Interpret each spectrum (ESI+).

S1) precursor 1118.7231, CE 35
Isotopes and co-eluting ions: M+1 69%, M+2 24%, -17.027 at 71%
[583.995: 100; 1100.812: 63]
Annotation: Ion formula probably C60H96N9O11+. Another ion of the same compound would help confirm this. Some main peaks are unassigned, so the spectrum may be mixed. Retention time: 16.8 min.

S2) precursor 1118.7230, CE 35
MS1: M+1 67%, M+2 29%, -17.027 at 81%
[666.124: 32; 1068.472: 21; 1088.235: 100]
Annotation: Ion formula probably C60H96N9O11+. Another ion of the same compound would help confirm this. Some main peaks are unassigned, so the spectrum may be mixed. Retention time: 16.9 min.

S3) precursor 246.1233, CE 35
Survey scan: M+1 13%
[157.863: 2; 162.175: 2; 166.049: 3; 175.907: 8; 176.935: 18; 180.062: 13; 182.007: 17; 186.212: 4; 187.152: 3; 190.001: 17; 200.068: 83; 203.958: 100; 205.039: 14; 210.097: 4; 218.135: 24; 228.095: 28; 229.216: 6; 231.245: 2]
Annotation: Ion formula probably C13H16N3O2+. This scan alone may not settle the call. Some main peaks are unassigned, so the spectrum may be mixed. Retention time: 17.1 min.

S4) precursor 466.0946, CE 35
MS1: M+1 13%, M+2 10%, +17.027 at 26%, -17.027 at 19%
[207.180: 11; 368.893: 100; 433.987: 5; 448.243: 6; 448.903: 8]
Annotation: Likely inorganic or metal-containing ion. This scan alone may not settle the call. Retention time: 17.1 min.

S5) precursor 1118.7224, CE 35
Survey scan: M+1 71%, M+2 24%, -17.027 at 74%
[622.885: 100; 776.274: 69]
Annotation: Ion formula probably C60H96N9O11+. Another ion of the same compound would help confirm this. Some main peaks are unassigned, so the spectrum may be mixed. Retention time: 17.5 min.

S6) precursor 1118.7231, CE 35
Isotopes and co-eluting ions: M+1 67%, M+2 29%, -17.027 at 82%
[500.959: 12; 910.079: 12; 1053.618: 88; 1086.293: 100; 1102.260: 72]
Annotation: Ion formula probably C60H96N9O11+. Another ion of the same compound would help confirm this. Some main peaks are unassigned, so the spectrum may be mixed. Retention time: 17.5 min.

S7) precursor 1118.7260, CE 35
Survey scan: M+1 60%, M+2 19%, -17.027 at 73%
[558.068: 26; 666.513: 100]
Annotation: Ion formula probably C60H96N9O11+. Another ion of the same compound would help confirm this. Retention time: 17.6 min.

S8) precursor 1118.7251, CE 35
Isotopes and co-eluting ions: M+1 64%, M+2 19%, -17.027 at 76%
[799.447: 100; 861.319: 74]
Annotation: Ion formula probably C60H96N9O11+. Another ion of the same compound would help confirm this. Retention time: 17.9 min.

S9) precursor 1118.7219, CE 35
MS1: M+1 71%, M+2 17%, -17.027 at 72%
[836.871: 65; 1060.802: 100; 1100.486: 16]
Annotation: Ion formula probably C60H96N9O11+. Another ion of the same compound would help confirm this. Some main peaks are unassigned, so the spectrum may be mixed. Retention time: 18.0 min.

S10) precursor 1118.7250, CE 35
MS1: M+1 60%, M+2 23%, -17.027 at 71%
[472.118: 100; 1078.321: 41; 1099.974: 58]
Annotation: Ion formula probably C60H96N9O11+. Another ion of the same compound would help confirm this. Retention time: 18.1 min.

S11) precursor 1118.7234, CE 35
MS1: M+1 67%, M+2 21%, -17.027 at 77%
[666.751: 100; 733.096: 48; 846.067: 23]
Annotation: Ion formula probably C60H96N9O11+. Another ion of the same compound would help confirm this. Some main peaks are unassigned, so the spectrum may be mixed. Retention time: 18.2 min.

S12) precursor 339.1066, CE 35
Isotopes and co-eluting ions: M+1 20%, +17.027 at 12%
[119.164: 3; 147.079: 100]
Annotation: Likely siloxane background ion. This scan alone may not settle the call. Retention time: 18.3 min.

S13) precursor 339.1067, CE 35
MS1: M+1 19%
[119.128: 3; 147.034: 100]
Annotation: Likely siloxane background ion. This scan alone may not settle the call. Retention time: 18.3 min.

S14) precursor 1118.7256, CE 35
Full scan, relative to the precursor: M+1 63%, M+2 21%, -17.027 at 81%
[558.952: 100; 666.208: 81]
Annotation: Ion formula probably C60H96N9O11+. Another ion of the same compound would help confirm this. Some main peaks are unassigned, so the spectrum may be mixed. Retention time: 18.3 min.

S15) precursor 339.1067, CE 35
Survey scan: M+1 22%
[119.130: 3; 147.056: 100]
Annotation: Likely siloxane background ion. This scan alone may not settle the call. Retention time: 18.3 min.

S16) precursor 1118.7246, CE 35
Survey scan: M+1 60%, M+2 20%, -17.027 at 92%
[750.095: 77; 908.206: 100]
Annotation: Ion formula probably C60H96N9O11+. Another ion of the same compound would help confirm this. Some main peaks are unassigned, so the spectrum may be mixed. Retention time: 18.3 min.

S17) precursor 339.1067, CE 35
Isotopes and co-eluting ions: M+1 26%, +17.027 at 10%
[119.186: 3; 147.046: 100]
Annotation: Likely siloxane background ion. This scan alone may not settle the call. Retention time: 18.3 min.

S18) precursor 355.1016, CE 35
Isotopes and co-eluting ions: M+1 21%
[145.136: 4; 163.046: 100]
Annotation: Ion formula C16H19O9+; adduct and structure open. This scan alone may not settle the call. Retention time: 18.4 min.

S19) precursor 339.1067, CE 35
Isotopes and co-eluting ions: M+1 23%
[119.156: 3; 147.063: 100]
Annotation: Likely siloxane background ion. This scan alone may not settle the call. Retention time: 18.4 min.

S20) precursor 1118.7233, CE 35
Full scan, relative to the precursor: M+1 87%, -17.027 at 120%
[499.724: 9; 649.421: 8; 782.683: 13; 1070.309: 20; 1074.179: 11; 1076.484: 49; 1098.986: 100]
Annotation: Ion formula probably C60H96N9O11+. Another ion of the same compound would help confirm this. Some main peaks are unassigned, so the spectrum may be mixed. Retention time: 18.4 min.

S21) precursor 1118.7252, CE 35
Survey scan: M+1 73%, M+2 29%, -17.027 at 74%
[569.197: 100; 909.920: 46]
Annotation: Ion formula C60H96N9O11+; adduct and structure open. Another ion of the same compound would help confirm this. Some main peaks are unassigned, so the spectrum may be mixed. Retention time: 18.7 min.

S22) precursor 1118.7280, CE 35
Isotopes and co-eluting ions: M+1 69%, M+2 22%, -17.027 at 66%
[652.867: 9; 1086.714: 38; 1100.717: 100 = C60H94N9O10+ loss of H2O]
Annotation: Ion formula probably C60H96N9O11+. Another ion of the same compound would help confirm this. Retention time: 18.7 min.

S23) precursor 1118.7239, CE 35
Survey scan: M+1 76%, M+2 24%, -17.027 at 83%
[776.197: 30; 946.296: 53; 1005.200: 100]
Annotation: Ion formula probably C60H96N9O11+. Another ion of the same compound would help confirm this. Some main peaks are unassigned, so the spectrum may be mixed. Retention time: 19.4 min.

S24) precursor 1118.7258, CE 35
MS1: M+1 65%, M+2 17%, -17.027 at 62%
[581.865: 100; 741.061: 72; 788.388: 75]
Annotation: Ion formula probably C60H96N9O11+. Another ion of the same compound would help confirm this. Some main peaks are unassigned, so the spectrum may be mixed. Retention time: 19.5 min.

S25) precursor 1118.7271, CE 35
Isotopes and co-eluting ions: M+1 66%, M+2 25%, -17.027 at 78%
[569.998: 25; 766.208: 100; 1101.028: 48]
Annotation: Ion formula probably C60H96N9O11+. Another ion of the same compound would help confirm this. Some main peaks are unassigned, so the spectrum may be mixed. Retention time: 19.8 min.

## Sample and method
Source given for the study: Brassica oleracea var. capitata
Acquired on: LTQ-FT (Thermo Fisher Scientific)
Sample metadata: cultivar: Hatukoi; tissue: leaf; organism: Brassica oleracea var. capitata
Study: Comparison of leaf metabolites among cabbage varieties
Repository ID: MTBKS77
